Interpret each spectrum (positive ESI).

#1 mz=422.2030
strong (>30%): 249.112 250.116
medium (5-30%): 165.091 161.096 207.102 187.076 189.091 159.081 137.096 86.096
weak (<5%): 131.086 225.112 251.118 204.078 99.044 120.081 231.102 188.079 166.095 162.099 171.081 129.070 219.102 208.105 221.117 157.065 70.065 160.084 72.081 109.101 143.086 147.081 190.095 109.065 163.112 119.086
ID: Ion formula C18H32NO10+; adduct and structure open. A better scan would help confirm this. Some main peaks are unassigned, so the spectrum may be mixed. Observed at 2.8 min.

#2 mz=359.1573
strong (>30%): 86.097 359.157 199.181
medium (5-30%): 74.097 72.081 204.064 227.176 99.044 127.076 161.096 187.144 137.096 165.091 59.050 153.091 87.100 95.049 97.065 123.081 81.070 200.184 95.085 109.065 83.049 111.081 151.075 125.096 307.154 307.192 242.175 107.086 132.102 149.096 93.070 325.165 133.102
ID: Ion formula probably C17H24N2NaO5+. This ion alone may not settle the call. Observed at 3.0 min.
Fragment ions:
59.050 = C3H7O+
72.081 = C4H10N+
74.097 = C4H12N+
81.070 = C6H9+
83.049 = C5H7O+
86.097 = C5H12N+
93.070 = C7H9+
95.049 = C6H7O+
95.085 = C7H11+
97.065 = C6H9O+
99.044 = C5H7O2+
107.086 = C8H11+
109.065 = C7H9O+
111.081 = C7H11O+
123.081 = C8H11O+
125.096 = C8H13O+
127.076 = C7H11O2+
132.102 = C6H14NO2+
133.102 = C10H13+
137.096 = C9H13O+
149.096 = C10H13O+
151.075 = C9H11O2+
153.091 = C9H13O2+
161.096 = C11H13O+
165.091 = C10H13O2+
187.144 = C9H19N2O2+
204.064 = C9H11NNaO3+
307.154 = C17H23O5+
359.157 = C17H24N2NaO5+ (precursor)

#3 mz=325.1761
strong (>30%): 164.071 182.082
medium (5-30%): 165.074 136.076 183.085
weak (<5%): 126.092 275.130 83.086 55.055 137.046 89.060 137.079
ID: Ion formula probably C16H25N2O5+. This ion alone may not settle the call. Observed at 2.9 min.
Fragment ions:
126.092 = C7H12NO+
136.076 = C8H10NO+
164.071 = C9H10NO2+
182.082 = C9H12NO3+

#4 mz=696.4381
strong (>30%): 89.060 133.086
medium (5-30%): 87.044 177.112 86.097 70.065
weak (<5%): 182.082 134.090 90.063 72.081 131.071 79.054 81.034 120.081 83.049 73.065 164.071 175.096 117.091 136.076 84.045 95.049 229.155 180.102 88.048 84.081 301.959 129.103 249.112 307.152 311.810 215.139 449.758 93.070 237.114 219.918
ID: [M+NH4]+ of C30H62O16, probably HO-PEG15-OH, OCCOCCOCCOCCOCCOCCOCCOCCOCCOCCOCCOCCOCCOCCOCCO. Observed at 2.9 min.
Fragment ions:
87.044 = C4H7O2+
89.060 = C4H9O2+ (*CCOCCO)
133.086 = C6H13O3+ (*CCOCCOCCO)
177.112 = C8H17O4+ (*CCOCCOCCOCCO)
182.082 = C9H12NO3+
Candidates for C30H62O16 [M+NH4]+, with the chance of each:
HO-PEG15-OH, OCCOCCOCCOCCOCCOCCOCCOCCOCCOCCOCCOCCOCCOCCOCCO (86%)
none of these (14%)

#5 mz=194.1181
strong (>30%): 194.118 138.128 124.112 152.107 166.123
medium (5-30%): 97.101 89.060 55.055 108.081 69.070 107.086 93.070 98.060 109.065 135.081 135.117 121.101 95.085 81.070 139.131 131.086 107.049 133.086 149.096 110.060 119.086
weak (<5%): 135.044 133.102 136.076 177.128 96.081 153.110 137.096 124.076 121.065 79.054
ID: Ion formula probably C11H16NO2+. A better scan would help confirm this. Observed at 2.9 min.
Fragment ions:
55.055 = C4H7+
69.070 = C5H9+
79.054 = C6H7+
81.070 = C6H9+
93.070 = C7H9+
95.085 = C7H11+
96.081 = C6H10N+
97.101 = C7H13+
98.060 = C5H8NO+
107.049 = C7H7O+
107.086 = C8H11+
108.081 = C7H10N+
109.065 = C7H9O+
110.060 = C6H8NO+
119.086 = C9H11+
121.065 = C8H9O+
121.101 = C9H13+
124.076 = C7H10NO+
124.112 = C8H14N+
131.086 = C10H11+
133.102 = C10H13+
135.044 = C8H7O2+
135.081 = C9H11O+
135.117 = C10H15+
136.076 = C8H10NO+
137.096 = C9H13O+
138.128 = C9H16N+
149.096 = C10H13O+
152.107 = C9H14NO+
166.123 = C10H16NO+
194.118 = C11H16NO2+ (precursor)

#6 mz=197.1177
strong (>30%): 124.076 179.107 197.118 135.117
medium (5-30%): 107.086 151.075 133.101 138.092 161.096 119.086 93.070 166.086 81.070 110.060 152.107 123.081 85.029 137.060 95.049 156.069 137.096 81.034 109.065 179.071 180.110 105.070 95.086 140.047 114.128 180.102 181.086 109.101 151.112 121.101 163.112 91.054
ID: Ion formula C11H17O3+; adduct and structure open. Observed at 2.9 min.
Fragment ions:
81.034 = C5H5O+
81.070 = C6H9+
85.029 = C4H5O2+
91.054 = C7H7+
93.070 = C7H9+
95.049 = C6H7O+
95.086 = C7H11+
105.070 = C8H9+
107.086 = C8H11+
109.065 = C7H9O+
109.101 = C8H13+
119.086 = C9H11+
121.101 = C9H13+
123.081 = C8H11O+
133.101 = C10H13+
135.117 = C10H15+
137.060 = C8H9O2+
137.096 = C9H13O+
151.075 = C9H11O2+
151.112 = C10H15O+
161.096 = C11H13O+
179.107 = C11H15O2+
181.086 = C10H13O3+
197.118 = C11H17O3+ (precursor)

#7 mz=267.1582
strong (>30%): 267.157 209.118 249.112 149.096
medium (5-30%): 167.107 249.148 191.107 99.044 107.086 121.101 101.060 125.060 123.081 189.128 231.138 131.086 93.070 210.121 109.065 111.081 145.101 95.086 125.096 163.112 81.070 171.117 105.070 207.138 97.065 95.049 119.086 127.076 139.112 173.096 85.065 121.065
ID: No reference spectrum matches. Formula: undetermined. Neutral losses: H2O to 249.148, 2 H2O to 231.138, C6H10O4 to 121.101. Small ions: 163.112 C11H15O+, 149.096 C10H13O+, 145.101 C11H13+, 139.112 C9H15O+, 131.086 C10H11+, 127.076 C7H11O2+, 125.096 C8H13O+, 125.060 C7H9O2+, 123.081 C8H11O+, 121.101 C9H13+, 121.065 C8H9O+, 119.086 C9H11+, 111.081 C7H11O+, 109.065 C7H9O+, 107.086 C8H11+, 105.070 C8H9+, 101.060 C5H9O2+, 99.044 C5H7O2+, 97.065 C6H9O+, 95.086 C7H11+, 95.049 C6H7O+, 93.070 C7H9+, 85.065 C5H9O+, 81.070 C6H9+. Observed at 2.9 min.

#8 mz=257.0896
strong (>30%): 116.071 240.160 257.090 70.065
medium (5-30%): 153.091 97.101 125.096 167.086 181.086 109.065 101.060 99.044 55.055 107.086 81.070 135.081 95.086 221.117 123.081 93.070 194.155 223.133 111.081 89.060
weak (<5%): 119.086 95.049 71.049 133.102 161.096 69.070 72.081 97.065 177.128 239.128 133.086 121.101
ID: Ion formula probably C12H14N2NaO3+. This ion alone may not settle the call. Observed at 2.8 min.
Fragment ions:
55.055 = C4H7+
69.070 = C5H9+
70.065 = C4H8N+
71.049 = C4H7O+
72.081 = C4H10N+
81.070 = C6H9+
93.070 = C7H9+
95.049 = C6H7O+
95.086 = C7H11+
97.065 = C6H9O+
99.044 = C5H7O2+
101.060 = C5H9O2+
107.086 = C8H11+
109.065 = C7H9O+
111.081 = C7H11O+
116.071 = C5H10NO2+
119.086 = C9H11+
123.081 = C8H11O+
125.096 = C8H13O+
133.102 = C10H13+
135.081 = C9H11O+
153.091 = C9H13O2+
161.096 = C11H13O+
181.086 = C10H13O3+
257.090 = C12H14N2NaO3+ (precursor)

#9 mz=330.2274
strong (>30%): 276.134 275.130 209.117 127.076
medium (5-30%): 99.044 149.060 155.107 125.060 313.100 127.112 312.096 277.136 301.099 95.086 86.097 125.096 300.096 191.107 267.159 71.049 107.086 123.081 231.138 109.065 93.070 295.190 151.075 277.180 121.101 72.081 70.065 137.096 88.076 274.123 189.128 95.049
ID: Ion formula probably C17H32NO5+. A better scan would help confirm this. Observed at 2.8 min.

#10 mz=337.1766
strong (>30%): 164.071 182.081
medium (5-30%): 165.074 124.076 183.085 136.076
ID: C17H25N2O5+; most likely C17H24N2O5 as [M+H]+. No structure assigned. A better scan would help confirm this. Observed at 2.9 min.
Fragment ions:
124.076 = C7H10NO+
136.076 = C8H10NO+
164.071 = C9H10NO2+
182.081 = C9H12NO3+

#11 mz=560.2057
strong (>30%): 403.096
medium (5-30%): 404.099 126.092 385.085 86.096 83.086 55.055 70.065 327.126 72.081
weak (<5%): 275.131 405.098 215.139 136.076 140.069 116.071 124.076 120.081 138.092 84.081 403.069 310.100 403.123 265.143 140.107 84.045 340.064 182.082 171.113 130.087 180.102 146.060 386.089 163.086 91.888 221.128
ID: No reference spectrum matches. Formula: undetermined. Small ions: 126.092 C7H12NO+, 86.096 C5H12N+, 83.086 C6H11+, 72.081 C4H10N+, 70.065 C4H8N+, 55.055 C4H7+. Observed at 2.8 min.

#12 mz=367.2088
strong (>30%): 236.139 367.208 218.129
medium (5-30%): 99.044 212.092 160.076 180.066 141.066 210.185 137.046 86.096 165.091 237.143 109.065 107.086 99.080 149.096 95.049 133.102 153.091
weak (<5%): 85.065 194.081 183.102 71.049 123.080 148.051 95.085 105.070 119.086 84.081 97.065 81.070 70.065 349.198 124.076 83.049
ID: Ion formula probably C18H32NaO6+. Observed at 2.9 min.
Fragment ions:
71.049 = C4H7O+
85.065 = C5H9O+
95.049 = C6H7O+
95.085 = C7H11+
99.044 = C5H7O2+
99.080 = C6H11O+
105.070 = C8H9+
107.086 = C8H11+
109.065 = C7H9O+
123.080 = C8H11O+
133.102 = C10H13+
149.096 = C10H13O+
153.091 = C9H13O2+
165.091 = C10H13O2+
183.102 = C10H15O3+
367.208 = C18H32NaO6+ (precursor)

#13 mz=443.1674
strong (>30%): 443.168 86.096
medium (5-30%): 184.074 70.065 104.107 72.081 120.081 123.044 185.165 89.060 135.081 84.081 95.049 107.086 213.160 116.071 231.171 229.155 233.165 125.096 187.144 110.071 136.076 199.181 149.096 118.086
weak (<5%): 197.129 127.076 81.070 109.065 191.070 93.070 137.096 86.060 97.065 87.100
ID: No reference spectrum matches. Candidate ion formulas, none certain: C20H23N6O6+, score 0.51. Top candidate: [M+H]+ of C20H22N6O6. Under C20H23N6O6+: fragments: 197.129 C10H17N2O2+, 191.070 C11H11O3+, 149.096 C10H13O+, 137.096 C9H13O+, 136.076 C8H10NO+, 135.081 C9H11O+, 127.076 C7H11O2+, 125.096 C8H13O+, 123.044 C7H7O2+, 120.081 C8H10N+, 118.086 C5H12NO2+, 116.071 C5H10NO2+, 110.071 C5H8N3+, 109.065 C7H9O+, 107.086 C8H11+, 104.107 C5H14NO+, 97.065 C6H9O+, 95.049 C6H7O+, 93.070 C7H9+, 89.060 C4H9O2+, 86.096 C5H12N+, 86.060 C4H8NO+, 84.081 C5H10N+, 81.070 C6H9+, 72.081 C4H10N+, 70.065 C4H8N+. Observed at 2.8 min.

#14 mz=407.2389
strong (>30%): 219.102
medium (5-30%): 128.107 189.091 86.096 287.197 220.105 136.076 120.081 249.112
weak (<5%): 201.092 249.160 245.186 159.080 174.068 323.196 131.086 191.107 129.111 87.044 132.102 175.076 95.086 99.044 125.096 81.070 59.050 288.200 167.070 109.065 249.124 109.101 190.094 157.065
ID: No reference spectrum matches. Candidate ion formulas, none certain: C18H35N2O8+, score 0.55. Under C18H35N2O8+: peaks explained: 287.197 C14H27N2O4+, 219.102 C13H15O3+, 201.092 C13H13O2+, 189.091 C12H13O2+, 136.076 C8H10NO+, 128.107 C7H14NO+, 120.081 C8H10N+, 86.096 C5H12N+. Observed at 2.9 min.

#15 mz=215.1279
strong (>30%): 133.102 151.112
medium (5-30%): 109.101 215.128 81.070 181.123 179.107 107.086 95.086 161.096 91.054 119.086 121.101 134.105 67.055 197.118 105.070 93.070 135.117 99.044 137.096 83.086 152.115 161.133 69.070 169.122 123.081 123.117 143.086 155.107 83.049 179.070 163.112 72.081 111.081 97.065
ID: Tentatively the lipid FA 11:2;O2 (C11H18O4, [M+H]+). Observed at 3.0 min.
Fragment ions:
67.055 = C5H7+
69.070 = C5H9+
81.070 = C6H9+
83.049 = C5H7O+
83.086 = C6H11+
91.054 = C7H7+
93.070 = C7H9+
95.086 = C7H11+
97.065 = C6H9O+
99.044 = C5H7O2+
105.070 = C8H9+
107.086 = C8H11+
109.101 = C8H13+
111.081 = C7H11O+
119.086 = C9H11+
121.101 = C9H13+
123.081 = C8H11O+
123.117 = C9H15+
133.102 = C10H13+
135.117 = C10H15+
137.096 = C9H13O+
143.086 = C11H11+
151.112 = C10H15O+
155.107 = C9H15O2+
161.096 = C11H13O+
169.122 = C10H17O2+
179.107 = C11H15O2+
197.118 = C11H17O3+
215.128 = C11H19O4+ (precursor)

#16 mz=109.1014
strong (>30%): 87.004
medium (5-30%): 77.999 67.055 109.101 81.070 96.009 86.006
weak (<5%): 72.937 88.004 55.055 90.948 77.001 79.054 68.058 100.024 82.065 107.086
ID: Ion formula C8H13+; adduct and structure open. A better scan would help confirm this. Some main peaks are unassigned, so the spectrum may be mixed. Observed at 2.8 min.

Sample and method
Organism: Homo sapiens
Mass spectrometer: Q Exactive
Study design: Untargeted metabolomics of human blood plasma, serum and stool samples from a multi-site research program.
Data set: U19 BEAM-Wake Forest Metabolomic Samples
